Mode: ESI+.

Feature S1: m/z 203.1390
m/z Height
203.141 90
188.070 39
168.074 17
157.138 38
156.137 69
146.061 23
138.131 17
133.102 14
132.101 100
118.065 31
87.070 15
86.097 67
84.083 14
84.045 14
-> Likely formula C9H18N2O3 ([M+H]+, ion C9H19N2O3+). Eluted at 0.9 min.

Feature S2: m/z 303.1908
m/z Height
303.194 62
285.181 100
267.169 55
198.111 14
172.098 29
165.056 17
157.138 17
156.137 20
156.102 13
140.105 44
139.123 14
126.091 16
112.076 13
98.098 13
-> Neutral losses: H2O to 285.181. Fragments with one fitting formula: 156.102 C8H14NO2+, 139.123 C8H15N2+, 112.076 C6H10NO+. Eluted at 0.9 min.

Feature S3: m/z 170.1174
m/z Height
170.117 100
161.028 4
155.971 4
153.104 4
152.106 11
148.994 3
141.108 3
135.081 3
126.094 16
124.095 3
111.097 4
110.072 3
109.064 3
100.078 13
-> Likely formula C9H15NO2 ([M+H]+, ion C9H16NO2+). Eluted at 0.9 min.

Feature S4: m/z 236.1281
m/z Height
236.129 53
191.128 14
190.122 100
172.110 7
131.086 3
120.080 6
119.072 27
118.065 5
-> Tentative composition C13H18NO3+. The call may need more than this one scan. (p = 0.65). Eluted at 0.9 min.
Structure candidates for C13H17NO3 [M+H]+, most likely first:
- CC(=O)C(C)NC(Cc1ccccc1)C(=O)O (in silico), p=11%
- other, p=89%
Assigned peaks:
- 118.065 = C8H8N+
- 120.080 = C8H10N+
- 190.122 = C12H16NO+ loss of CH2O2
- 236.129 = precursor

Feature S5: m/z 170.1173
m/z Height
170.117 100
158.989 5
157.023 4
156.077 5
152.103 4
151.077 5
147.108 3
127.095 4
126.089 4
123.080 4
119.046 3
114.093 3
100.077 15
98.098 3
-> Tentative composition C9H16NO2+. Eluted at 0.9 min.

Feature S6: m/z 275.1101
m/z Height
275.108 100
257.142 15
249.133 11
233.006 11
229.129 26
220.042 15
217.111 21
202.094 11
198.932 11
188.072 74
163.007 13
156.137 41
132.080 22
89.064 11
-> Unknown. Eluted at 0.9 min.

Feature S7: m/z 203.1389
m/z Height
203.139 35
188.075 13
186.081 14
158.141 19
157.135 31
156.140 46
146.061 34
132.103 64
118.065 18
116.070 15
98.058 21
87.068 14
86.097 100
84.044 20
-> Likely formula C9H18N2O3 ([M+H]+, ion C9H19N2O3+). Eluted at 0.9 min.

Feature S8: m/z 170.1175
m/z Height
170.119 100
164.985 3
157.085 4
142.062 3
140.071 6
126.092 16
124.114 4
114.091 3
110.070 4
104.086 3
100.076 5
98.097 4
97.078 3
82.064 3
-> Likely formula C9H15NO2 ([M+H]+, ion C9H16NO2+). Eluted at 0.9 min.

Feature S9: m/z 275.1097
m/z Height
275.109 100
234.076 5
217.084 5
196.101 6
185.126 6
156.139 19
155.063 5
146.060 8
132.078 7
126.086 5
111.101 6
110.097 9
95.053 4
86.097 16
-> Unknown. Eluted at 0.9 min.

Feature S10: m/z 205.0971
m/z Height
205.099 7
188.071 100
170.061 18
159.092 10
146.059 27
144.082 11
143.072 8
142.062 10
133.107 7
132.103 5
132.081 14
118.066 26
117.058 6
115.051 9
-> Likely Tryptophan, NC(Cc1c[nH]c2ccccc12)C(=O)O (C11H12N2O2, [M+H]+). Likely class: Indoles and derivatives. This scan alone may not settle the call. (p = 0.87). Eluted at 0.9 min.
Structure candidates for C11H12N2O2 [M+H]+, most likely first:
- Tryptophan, NC(Cc1c[nH]c2ccccc12)C(=O)O, p=87%
- other, p=13%
Assigned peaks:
- 132.081 = C9H10N+ from *Cc1c[nH]c2ccccc12
- 159.092 = C10H11N2+ tryptophan immonium
- 170.061 = C11H8NO+ loss of H2O + NH3
- 188.071 = C11H10NO2+ loss of NH3
- 205.099 = precursor

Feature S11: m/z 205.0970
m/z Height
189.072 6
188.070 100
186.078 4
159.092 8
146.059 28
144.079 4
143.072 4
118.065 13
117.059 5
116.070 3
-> Likely Tryptophan, NC(Cc1c[nH]c2ccccc12)C(=O)O (C11H12N2O2, [M+H]+). This scan alone may not settle the call. (p = 0.87). Eluted at 1.0 min.
Structure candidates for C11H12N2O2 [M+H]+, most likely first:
- Tryptophan, NC(Cc1c[nH]c2ccccc12)C(=O)O, p=87%
- other, p=13%
Assigned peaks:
- 118.065 = C8H8N+ from *c1c[nH]c2ccccc12
- 146.059 = C9H8NO+ loss of C2H5NO
- 159.092 = C10H11N2+ tryptophan immonium
- 188.070 = C11H10NO2+ loss of NH3

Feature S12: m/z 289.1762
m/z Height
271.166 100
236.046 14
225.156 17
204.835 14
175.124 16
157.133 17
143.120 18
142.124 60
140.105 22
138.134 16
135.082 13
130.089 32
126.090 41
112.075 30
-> Neutral losses: H2O to 271.166. Eluted at 1.0 min.

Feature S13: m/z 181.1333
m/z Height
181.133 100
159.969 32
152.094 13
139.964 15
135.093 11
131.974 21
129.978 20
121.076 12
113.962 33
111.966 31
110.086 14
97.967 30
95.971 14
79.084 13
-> Fragments with one fitting formula: 121.076 C7H9N2+. Eluted at 1.0 min.

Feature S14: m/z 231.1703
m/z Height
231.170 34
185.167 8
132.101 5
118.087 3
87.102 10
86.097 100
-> Tentative composition C11H23N2O3+. This scan alone may not settle the call. (p = 0.89). Eluted at 1.0 min.
Structure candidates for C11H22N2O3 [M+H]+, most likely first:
- 2-(5-aminopentanoylamino)-4-methylpentanoic acid, CC(C)CC(NC(=O)CCCCN)C(=O)O, p=13%
- Valylleucine, CC(C)CC(NC(=O)C(N)C(C)C)C(=O)O, p=4%
- other, p=83%
Assigned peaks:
- 86.097 = C5H12N+
- 231.170 = precursor

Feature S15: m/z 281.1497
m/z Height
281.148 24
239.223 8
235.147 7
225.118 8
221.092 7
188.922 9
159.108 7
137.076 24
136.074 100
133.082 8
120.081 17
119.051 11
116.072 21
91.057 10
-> Composition C14H21N2O4+; not identified further. Eluted at 1.0 min.

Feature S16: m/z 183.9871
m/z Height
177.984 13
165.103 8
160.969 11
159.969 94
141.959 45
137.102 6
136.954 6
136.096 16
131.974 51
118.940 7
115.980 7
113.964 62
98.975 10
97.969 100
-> Reads as inorganic or metal-containing ion. (p = 0.80). Eluted at 1.0 min.

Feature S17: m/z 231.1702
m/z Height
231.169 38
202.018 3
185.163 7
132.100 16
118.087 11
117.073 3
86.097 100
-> Tentative composition C11H23N2O3+. This scan alone may not settle the call. (p = 0.89). Eluted at 1.0 min.
Structure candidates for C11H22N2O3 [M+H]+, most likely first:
- 2-(5-aminopentanoylamino)-4-methylpentanoic acid, CC(C)CC(NC(=O)CCCCN)C(=O)O, p=13%
- Valylleucine, CC(C)CC(NC(=O)C(N)C(C)C)C(=O)O, p=4%
- other, p=83%
Assigned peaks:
- 86.097 = C5H12N+
- 118.087 = C5H12NO2+
- 231.169 = precursor

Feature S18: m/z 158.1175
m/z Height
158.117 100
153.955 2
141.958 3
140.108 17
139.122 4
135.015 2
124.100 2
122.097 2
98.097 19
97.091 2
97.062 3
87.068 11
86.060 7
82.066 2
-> Composition C8H16NO2+; not identified further. This scan alone may not settle the call. (p = 0.95). Eluted at 1.1 min.
Assigned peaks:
- 82.066 = C5H8N+ loss of C3H8O2
- 86.060 = C4H8NO+ loss of C4H8O
- 98.097 = C6H12N+ loss of C2H4O2
- 122.097 = C8H12N+ loss of 2 H2O
- 158.117 = precursor

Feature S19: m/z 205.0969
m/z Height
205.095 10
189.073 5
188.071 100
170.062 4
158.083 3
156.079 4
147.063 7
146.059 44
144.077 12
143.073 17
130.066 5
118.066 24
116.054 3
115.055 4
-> Likely Tryptophan, NC(Cc1c[nH]c2ccccc12)C(=O)O (C11H12N2O2, [M+H]+). Likely class: Indoles and derivatives. This scan alone may not settle the call. (p = 0.87). Eluted at 1.1 min.
Structure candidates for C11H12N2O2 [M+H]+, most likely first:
- Tryptophan, NC(Cc1c[nH]c2ccccc12)C(=O)O, p=87%
- other, p=13%
Assigned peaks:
- 115.055 = C9H7+ loss of C2H6N2O2
- 118.066 = C8H8N+ from *c1c[nH]c2ccccc12
- 130.066 = C9H8N+ indolylmethyl (quinolinium)
- 143.073 = C10H9N+•
- 146.059 = C9H8NO+ loss of C2H5NO
- 188.071 = C11H10NO2+ loss of NH3
- 205.095 = precursor

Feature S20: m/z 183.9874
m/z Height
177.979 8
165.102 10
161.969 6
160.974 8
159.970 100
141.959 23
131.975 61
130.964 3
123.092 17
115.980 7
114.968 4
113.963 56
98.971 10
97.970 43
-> Reads as inorganic or metal-containing ion. (p = 0.80). Eluted at 1.1 min.

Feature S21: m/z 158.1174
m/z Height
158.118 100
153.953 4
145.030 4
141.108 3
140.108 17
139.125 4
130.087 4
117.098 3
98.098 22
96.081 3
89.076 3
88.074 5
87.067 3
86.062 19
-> Composition C8H16NO2+; not identified further. This scan alone may not settle the call. Eluted at 1.1 min.

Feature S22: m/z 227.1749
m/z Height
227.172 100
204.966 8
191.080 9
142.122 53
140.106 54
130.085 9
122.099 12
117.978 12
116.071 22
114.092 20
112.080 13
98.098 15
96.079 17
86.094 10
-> Fragments with one fitting formula: 116.071 C5H10NO2+, 114.092 C6H12NO+. Eluted at 1.1 min.

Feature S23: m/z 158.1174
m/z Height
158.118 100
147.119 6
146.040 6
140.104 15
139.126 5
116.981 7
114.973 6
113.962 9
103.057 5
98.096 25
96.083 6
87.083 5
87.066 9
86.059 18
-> Composition C8H16NO2+; not identified further. Eluted at 1.1 min.

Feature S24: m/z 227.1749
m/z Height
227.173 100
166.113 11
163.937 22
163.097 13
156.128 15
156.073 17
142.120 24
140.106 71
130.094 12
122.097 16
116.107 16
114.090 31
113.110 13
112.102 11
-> Fragments with one fitting formula: 116.107 C6H14NO+. Eluted at 1.1 min.

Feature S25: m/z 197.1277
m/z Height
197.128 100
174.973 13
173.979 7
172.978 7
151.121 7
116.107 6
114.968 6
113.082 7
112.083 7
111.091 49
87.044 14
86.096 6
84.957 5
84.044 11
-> Composition C10H17N2O2+; not identified further. This scan alone may not settle the call. Eluted at 1.1 min.

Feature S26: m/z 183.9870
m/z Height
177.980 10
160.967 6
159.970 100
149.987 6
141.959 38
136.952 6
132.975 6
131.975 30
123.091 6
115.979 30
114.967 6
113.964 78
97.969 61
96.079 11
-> Reads as inorganic or metal-containing ion. (p = 0.80). Eluted at 1.1 min.

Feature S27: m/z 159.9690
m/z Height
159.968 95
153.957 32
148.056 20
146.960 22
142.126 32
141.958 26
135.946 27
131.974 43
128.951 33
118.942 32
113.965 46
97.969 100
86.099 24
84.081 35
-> Reads as inorganic or metal-containing ion. This scan alone may not settle the call. (p = 0.78). Eluted at 1.1 min.

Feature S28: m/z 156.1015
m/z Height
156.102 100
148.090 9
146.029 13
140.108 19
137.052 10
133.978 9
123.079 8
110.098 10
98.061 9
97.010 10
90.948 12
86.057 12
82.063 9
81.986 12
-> Tentative composition C8H14NO2+. Eluted at 1.1 min.

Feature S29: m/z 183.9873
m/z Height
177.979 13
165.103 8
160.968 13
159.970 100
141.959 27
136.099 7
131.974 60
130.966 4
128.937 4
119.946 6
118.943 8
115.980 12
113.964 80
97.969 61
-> Reads as inorganic or metal-containing ion. (p = 0.80). Eluted at 1.2 min.

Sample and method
Source: Homo sapiens
Acquired on: maXis
Method: maXis QTOF LC-MS
Study: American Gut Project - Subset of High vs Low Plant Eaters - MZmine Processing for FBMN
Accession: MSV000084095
